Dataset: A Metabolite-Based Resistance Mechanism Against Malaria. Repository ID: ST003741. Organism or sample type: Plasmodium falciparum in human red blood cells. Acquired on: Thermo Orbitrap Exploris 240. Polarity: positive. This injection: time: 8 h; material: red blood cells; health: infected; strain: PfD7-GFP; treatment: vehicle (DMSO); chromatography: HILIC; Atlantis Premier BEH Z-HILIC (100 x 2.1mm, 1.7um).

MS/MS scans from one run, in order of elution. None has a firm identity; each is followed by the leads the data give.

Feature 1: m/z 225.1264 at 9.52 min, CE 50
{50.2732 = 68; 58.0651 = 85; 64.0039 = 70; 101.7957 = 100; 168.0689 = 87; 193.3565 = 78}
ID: Likely formula C8H20N2O3S ([M+H]+, ion C8H21N2O3S+). Some main peaks are unassigned, so the spectrum may be mixed.

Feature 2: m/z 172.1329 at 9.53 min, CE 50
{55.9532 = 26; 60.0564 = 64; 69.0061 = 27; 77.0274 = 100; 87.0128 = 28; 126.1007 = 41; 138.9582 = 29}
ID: Ion formula C9H18NO2+; adduct and structure open. The spectrum may be mixed.

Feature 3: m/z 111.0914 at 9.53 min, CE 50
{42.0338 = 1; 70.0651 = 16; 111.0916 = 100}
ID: Ion formula C6H11N2+; adduct and structure open. This scan alone may not settle the call.

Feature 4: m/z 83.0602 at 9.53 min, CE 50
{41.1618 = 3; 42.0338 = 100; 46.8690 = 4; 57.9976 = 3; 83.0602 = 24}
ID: Ion formula C4H7N2+; adduct and structure open. This scan alone may not settle the call.

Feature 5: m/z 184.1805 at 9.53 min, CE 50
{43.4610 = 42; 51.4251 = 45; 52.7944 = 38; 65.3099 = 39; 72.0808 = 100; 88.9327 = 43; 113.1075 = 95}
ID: Likely formula C10H21N3 ([M+H]+, ion C10H22N3+). Some main peaks are unassigned, so the spectrum may be mixed.

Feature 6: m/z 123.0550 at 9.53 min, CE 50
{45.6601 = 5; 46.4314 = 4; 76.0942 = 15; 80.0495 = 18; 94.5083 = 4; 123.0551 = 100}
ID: Losses from the precursor: HNCO to 80.0495. Ion formula C6H7N2O+; adduct and structure open. This scan alone may not settle the call.

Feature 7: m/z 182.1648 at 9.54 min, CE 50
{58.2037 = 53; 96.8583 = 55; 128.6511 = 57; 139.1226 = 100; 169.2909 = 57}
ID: Ion formula C10H20N3+; adduct and structure open. This scan alone may not settle the call. Some main peaks are unassigned, so the spectrum may be mixed.

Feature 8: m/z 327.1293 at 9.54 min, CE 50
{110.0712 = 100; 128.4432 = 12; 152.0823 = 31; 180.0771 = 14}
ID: Likely formula C13H18N4O6 ([M+H]+, ion C13H19N4O6+).
Chance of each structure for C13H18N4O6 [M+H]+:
- CC(=O)NC(Cc1cnc[nH]1)C(=O)NC(CCC(=O)O)C(=O)O (in silico), p=14%
- something else, p=86%

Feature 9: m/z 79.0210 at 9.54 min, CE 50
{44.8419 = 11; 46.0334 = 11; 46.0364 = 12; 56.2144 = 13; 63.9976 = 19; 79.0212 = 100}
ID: Likely formula C2H6OS ([M+H]+, ion C2H7OS+).

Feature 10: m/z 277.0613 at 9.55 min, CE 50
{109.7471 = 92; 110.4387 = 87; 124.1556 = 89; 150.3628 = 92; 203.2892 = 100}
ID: Ion formula C8H18KN2O4S+; adduct and structure open. This ion alone may not settle the call. Some main peaks are unassigned, so the spectrum may be mixed.

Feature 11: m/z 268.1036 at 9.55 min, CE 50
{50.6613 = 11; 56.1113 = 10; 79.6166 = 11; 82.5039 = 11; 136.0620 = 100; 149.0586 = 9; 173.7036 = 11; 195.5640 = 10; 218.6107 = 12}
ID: Losses from the precursor: C5H8O4 to 136.0620. Likely formula C10H13N5O4 ([M+H]+, ion C10H14N5O4+). This scan alone may not settle the call.
Chance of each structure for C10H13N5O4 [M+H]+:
- 2-(hydroxymethyl)-5-(2-imino-1H-purin-9-yl)oxolane-3,4-diol, N=c1nc2c(c[nH]1)ncn2C1OC(CO)C(O)C1O, p=14%
- Adenosine, Nc1ncnc2c1ncn2C1OC(CO)C(O)C1O, p=5%
- 2-(6-aminopurin-9-yl)oxane-3,4,5-triol, Nc1ncnc2c1ncn2C1OCC(O)C(O)C1O, p=5%
- something else, p=76%

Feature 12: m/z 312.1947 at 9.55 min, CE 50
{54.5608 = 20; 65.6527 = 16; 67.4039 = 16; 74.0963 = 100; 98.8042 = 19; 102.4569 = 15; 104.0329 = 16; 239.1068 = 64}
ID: Tentative composition C20H26NO2+. This scan alone may not settle the call.
Chance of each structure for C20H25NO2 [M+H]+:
- 4-(diethylamino)-2,2-diphenylbutanoic acid, CCN(CC)CCC(C(=O)O)(c1ccccc1)c1ccccc1, p=12%
- something else, p=88%

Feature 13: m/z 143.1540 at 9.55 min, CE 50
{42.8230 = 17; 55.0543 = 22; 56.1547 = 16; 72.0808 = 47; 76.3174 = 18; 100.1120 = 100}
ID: Ion formula C8H19N2+; adduct and structure open.

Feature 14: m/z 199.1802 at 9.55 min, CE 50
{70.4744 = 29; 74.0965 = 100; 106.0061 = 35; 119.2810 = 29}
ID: Likely formula C11H22N2O ([M+H]+, ion C11H23N2O+). This scan alone may not settle the call.
Chance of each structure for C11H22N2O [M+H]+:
- 3-cyclohexyl-1,1-diethylurea, CCN(CC)C(=O)NC1CCCCC1, p=33%
- something else, p=67%

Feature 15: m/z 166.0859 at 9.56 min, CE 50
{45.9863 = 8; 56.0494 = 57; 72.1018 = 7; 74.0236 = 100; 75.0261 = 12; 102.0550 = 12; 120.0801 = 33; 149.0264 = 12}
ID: Losses from the precursor: CH2O2 to 120.0801. Likely Phenylalanine, NC(Cc1ccccc1)C(=O)O (C9H11NO2, [M+H]+). The spectrum may be mixed.
Chance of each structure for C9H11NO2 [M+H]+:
- Phenylalanine, NC(Cc1ccccc1)C(=O)O, p=83%
- something else, p=17%

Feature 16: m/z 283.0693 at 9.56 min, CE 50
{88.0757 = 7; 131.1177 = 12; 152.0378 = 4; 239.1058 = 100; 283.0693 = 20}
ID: Fragments with one fitting formula: 131.1177 C6H15N2O+, 88.0757 C4H10NO+. The spectrum may be mixed.

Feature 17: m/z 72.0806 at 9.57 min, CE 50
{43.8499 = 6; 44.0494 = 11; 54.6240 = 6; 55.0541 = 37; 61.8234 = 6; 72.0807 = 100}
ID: Losses from the precursor: NH3 to 55.0541, C2H4 to 44.0494. Likely formula C4H9N ([M+H]+, ion C4H10N+).
Chance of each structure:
- Pyrrolidine, C1CCNC1 as [M+H]+, p=22%
- 1-aminobutan-2-ol, CCC(O)CN as [M+H-H2O]+, p=3%
- something else, p=75%

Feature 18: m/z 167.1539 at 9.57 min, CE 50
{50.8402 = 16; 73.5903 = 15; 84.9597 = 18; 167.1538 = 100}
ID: Ion formula C10H19N2+; adduct and structure open. This ion alone may not settle the call.

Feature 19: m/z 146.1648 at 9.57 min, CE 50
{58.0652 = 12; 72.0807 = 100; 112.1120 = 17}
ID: [M+H]+ of C7H19N3; probably spermidine, NCCCCNCCCN or a near isomer.
Chance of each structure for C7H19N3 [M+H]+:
- spermidine, NCCCCNCCCN, p=49%
- something else, p=51%

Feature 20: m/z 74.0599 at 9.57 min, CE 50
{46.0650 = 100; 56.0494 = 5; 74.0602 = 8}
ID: Losses from the precursor: CO to 46.0650. Tentatively Dimethylformamide, CN(C)C=O (C3H7NO, [M+H]+). The spectrum may be mixed.
Chance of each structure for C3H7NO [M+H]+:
- Dimethylformamide, CN(C)C=O, p=53%
- N-Methylacetamide, CNC(C)=O, p=13%
- Aminoacetone, CC(=O)CN, p=4%
- Propanamide, CCC(N)=O, p=3%
- something else, p=27%

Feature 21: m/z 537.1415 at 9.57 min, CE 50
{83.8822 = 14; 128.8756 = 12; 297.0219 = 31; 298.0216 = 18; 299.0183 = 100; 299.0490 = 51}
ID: Tentative composition C16H35KN4NaO8S2+. This ion alone may not settle the call.

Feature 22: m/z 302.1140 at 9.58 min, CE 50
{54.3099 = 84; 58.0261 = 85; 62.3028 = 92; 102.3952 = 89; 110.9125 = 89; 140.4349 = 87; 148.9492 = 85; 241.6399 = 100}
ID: Ion formula C10H21N3NaO4S+; adduct and structure open. This ion alone may not settle the call. Some main peaks are unassigned, so the spectrum may be mixed.
